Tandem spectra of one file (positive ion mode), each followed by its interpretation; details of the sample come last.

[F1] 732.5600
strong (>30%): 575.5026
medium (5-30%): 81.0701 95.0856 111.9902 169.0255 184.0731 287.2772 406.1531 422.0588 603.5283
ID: Small ions: 95.0856 C7H11+, 81.0701 C6H9+. Observed at 5.9 min.

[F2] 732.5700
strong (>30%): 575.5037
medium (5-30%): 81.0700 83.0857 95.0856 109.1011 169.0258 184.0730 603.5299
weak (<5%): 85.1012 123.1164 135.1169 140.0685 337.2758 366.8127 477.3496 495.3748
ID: Neutral losses: C5H7NO3 to 603.5299. Small ions: 109.1011 C8H13+, 95.0856 C7H11+, 81.0700 C6H9+. Observed at 5.9 min.

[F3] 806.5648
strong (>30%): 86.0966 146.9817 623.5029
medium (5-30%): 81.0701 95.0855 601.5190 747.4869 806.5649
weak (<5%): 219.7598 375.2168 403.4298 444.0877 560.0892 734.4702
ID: Main product ions: 146.9817 C2H5NaO4P+, 95.0855 C7H11+, 86.0966 C5H12N+, 81.0701 C6H9+. Ion formula probably C44H82NNaO8P+. Class: Glycerophospholipids. Observed at 5.9 min.

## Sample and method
Species: Zea mays, Bacillus subtilis
Mass spectrometer: Q-Exactive
Preparation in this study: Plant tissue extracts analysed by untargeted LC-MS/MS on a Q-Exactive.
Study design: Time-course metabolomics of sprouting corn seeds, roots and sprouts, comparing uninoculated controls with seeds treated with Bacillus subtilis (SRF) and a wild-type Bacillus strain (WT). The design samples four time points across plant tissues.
This injection: material: seed; time: time point T3
Data set: Corn Time Laps II
Accession: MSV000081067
